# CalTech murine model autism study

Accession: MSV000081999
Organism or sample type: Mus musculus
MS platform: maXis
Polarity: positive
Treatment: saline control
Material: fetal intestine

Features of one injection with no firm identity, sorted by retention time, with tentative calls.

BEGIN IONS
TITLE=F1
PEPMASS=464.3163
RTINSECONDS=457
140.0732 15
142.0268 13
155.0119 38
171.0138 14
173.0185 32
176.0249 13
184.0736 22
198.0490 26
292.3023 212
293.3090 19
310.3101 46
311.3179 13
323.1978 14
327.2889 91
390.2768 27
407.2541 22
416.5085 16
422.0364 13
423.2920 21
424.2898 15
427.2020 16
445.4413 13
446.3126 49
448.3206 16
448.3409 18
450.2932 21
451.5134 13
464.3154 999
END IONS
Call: Ion formula C23H47NO6P+; adduct and structure open. This scan alone may not settle the call.

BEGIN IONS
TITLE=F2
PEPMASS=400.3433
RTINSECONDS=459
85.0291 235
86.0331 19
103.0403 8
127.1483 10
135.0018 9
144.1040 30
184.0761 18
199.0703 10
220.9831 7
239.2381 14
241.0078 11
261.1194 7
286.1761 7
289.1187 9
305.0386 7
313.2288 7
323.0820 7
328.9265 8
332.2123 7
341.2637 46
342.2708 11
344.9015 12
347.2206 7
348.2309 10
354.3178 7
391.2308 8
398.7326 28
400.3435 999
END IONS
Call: Ion formula C23H46NO4+; adduct and structure open. Likely class: Fatty Acyls. This scan alone may not settle the call. (p = 0.97).
Peaks:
m/z 85.0291 C4H5O2+
m/z 127.1483 C9H19+
m/z 239.2381 C16H31O+ (loss of C7H15NO3)
m/z 400.3435 C23H46NO4+ precursor

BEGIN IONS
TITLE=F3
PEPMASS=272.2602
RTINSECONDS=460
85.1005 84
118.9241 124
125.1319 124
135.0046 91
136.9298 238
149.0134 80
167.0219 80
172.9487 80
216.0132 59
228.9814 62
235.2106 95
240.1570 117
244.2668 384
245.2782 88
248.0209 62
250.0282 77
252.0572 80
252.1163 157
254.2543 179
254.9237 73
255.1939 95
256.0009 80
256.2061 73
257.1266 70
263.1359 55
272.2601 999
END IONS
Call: Ion formula C16H34NO2+; adduct and structure open. This scan alone may not settle the call.

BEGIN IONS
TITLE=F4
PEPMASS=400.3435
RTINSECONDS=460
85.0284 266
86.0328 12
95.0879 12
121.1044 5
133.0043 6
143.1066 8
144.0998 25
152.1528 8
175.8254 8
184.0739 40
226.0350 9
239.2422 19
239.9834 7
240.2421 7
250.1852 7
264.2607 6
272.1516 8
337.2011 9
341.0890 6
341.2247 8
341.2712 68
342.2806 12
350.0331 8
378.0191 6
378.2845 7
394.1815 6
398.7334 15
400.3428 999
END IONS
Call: Ion formula C23H46NO4+; adduct and structure open. Likely class: Fatty Acyls. This scan alone may not settle the call. (p = 0.97).
Peaks:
m/z 85.0284 C4H5O2+
m/z 400.3428 C23H46NO4+ precursor

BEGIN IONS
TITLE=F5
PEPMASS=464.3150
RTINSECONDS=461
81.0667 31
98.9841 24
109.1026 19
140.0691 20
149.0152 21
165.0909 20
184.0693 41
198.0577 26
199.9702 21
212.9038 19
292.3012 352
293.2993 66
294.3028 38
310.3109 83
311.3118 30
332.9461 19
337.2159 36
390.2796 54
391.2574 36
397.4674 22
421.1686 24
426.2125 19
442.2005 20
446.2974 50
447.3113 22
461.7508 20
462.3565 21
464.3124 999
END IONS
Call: A weak lead: LPE O-18:2, C23H46NO6P, [M+H]+. (p = 0.56).
Peaks:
m/z 98.9841 H4O4P+
m/z 165.0909 C10H13O2+
m/z 292.3012 C20H38N+ (loss of C3H9O6P)
m/z 310.3109 C20H40NO+ (loss of C3H7O5P)
m/z 337.2159 C16H34O5P+ (loss of C7H13NO)
m/z 390.2796 C20H41NO4P+ (loss of C3H6O2)
m/z 464.3124 C23H47NO6P+ precursor

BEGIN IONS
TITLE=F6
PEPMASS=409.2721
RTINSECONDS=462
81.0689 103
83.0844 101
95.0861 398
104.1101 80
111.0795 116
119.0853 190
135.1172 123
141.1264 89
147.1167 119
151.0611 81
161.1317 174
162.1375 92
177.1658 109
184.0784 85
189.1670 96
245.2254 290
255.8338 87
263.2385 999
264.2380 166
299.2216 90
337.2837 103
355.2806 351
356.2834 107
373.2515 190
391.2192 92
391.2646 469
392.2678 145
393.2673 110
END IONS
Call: Ion formula probably C25H38NaO3+. (p = 0.72).
Peaks:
m/z 95.0861 C7H11+
m/z 119.0853 C9H11+
m/z 135.1172 C10H15+
m/z 147.1167 C11H15+
m/z 263.2385 C18H31O+ (loss of C7H7NaO2)

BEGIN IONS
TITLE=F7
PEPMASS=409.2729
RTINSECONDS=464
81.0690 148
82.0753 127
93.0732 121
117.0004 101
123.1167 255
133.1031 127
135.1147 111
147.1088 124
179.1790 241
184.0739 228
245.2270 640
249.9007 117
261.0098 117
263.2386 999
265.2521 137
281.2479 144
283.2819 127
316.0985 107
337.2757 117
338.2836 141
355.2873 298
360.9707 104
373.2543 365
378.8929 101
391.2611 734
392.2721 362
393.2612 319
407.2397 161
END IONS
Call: Ion formula probably C25H38NaO3+. This scan alone may not settle the call.

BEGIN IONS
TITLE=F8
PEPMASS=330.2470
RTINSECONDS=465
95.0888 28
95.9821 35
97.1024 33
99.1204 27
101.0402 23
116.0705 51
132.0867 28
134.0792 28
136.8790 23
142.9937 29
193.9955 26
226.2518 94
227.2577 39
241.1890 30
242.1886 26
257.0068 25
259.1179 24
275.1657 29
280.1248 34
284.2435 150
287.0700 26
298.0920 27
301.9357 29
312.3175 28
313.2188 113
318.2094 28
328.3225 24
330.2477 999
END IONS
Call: Ion formula probably C18H36NO2S+. This scan alone may not settle the call.

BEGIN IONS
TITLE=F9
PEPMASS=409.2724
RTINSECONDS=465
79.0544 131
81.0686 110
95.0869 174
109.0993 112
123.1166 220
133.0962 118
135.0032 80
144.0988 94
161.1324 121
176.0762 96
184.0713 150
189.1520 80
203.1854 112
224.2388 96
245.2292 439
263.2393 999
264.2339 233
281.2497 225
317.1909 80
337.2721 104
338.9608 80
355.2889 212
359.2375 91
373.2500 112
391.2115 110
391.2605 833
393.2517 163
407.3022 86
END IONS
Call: Ion formula probably C27H37O3+. This scan alone may not settle the call.

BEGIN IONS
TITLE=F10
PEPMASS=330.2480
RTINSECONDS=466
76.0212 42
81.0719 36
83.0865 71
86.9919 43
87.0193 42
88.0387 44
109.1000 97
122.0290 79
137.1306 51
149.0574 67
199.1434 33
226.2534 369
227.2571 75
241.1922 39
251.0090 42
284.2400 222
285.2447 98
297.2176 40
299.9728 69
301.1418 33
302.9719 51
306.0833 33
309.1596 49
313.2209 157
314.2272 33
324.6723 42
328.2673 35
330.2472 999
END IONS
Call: Ion formula probably C18H36NO2S+. This scan alone may not settle the call.

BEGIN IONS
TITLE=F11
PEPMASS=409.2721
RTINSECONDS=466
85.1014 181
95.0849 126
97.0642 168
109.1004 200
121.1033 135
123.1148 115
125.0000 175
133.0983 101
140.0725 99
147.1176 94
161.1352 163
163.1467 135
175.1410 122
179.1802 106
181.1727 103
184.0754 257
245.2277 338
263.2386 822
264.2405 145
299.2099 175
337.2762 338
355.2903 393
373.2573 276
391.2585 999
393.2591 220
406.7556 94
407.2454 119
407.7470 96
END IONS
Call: Ion formula probably C27H37O3+. This scan alone may not settle the call.

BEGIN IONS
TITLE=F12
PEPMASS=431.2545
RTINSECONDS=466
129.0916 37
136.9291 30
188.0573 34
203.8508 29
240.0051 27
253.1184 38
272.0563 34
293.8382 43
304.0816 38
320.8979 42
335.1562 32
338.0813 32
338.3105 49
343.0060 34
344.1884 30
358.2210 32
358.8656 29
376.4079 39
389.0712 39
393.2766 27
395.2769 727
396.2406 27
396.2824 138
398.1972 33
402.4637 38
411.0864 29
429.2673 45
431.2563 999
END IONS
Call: Ion formula probably C27H36NaO3+. Another ion of the same compound would help confirm this.

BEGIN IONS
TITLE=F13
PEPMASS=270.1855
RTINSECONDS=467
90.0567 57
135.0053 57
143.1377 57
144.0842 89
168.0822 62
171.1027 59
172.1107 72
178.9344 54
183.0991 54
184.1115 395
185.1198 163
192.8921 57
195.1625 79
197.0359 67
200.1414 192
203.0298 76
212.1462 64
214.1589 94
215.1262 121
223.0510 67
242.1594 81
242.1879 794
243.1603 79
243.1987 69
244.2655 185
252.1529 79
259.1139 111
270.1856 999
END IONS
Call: Ion formula probably C18H24NO+. This scan alone may not settle the call.

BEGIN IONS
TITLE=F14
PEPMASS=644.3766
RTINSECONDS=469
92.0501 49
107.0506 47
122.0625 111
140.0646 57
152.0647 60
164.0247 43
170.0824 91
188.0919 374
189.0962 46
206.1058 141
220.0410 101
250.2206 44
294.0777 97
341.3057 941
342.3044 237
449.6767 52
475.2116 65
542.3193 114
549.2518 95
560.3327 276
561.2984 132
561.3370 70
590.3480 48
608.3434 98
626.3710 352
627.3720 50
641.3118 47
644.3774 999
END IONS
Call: C29H59NO12P+; most likely C29H58NO12P as [M+H]+. No structure assigned. (p = 0.87).
Chance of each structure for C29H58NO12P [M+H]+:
CCCCCCCCCCCCCCCCCC(=O)OCC(O)COP(=O)(O)OCCNCC1(O)OCC(O)C(O)C1O (0.31)
CCCCCCCCCCCCCCCCCC(=O)OC(CO)COP(=O)(O)OCCNCC1(O)OCC(O)C(O)C1O (0.17)
none of these (0.52)
Peaks:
m/z 92.0501 C6H6N+
m/z 170.0824 C8H12NO3+
m/z 188.0919 C8H14NO4+
m/z 341.3057 C21H41O3+
m/z 590.3480 C29H53NO9P+ (loss of 3 H2O)
m/z 626.3710 C29H57NO11P+ (loss of H2O)
m/z 644.3774 C29H59NO12P+ precursor

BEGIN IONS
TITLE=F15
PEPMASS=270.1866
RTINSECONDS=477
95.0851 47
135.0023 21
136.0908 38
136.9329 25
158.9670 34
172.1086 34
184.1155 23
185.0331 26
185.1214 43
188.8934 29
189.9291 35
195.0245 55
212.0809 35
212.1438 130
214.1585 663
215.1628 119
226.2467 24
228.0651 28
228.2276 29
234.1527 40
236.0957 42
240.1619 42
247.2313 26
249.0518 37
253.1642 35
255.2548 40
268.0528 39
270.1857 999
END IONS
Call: Ion formula C18H24NO+; adduct and structure open. This scan alone may not settle the call.

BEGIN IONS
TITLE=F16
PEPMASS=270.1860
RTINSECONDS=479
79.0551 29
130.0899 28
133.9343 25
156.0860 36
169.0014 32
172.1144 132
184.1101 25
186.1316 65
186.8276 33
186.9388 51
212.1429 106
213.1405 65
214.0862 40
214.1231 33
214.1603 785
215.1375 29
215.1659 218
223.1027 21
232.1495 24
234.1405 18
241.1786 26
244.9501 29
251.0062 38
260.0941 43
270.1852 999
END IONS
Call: C18H24NO+; most likely C18H23NO as [M+H]+. No structure assigned. This scan alone may not settle the call. (p = 0.90).
Peaks:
m/z 214.1231 C14H16NO+ (loss of C4H8)
m/z 214.1603 C15H20N+ (loss of C3H4O)
m/z 270.1852 C18H24NO+ precursor

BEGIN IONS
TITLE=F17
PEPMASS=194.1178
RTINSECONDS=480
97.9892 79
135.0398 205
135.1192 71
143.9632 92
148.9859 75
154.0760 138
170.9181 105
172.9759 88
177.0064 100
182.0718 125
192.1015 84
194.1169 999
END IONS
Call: Ion formula probably C11H16NO2+.

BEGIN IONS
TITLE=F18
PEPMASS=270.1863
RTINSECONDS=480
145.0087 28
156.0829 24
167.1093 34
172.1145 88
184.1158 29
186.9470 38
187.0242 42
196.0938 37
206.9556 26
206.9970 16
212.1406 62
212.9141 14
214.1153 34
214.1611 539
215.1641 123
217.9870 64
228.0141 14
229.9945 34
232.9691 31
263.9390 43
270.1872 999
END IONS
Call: Ion formula probably C18H24NO+. This scan alone may not settle the call.

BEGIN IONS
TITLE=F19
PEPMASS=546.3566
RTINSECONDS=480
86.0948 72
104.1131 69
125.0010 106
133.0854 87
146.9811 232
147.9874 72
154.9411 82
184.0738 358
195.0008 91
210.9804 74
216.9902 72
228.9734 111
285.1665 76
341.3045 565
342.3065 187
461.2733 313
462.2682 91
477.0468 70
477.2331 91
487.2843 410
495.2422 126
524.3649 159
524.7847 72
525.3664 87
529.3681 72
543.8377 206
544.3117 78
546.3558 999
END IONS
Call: Ion formula probably C26H54NNaO7P+. Another ion of the same compound would help confirm this.
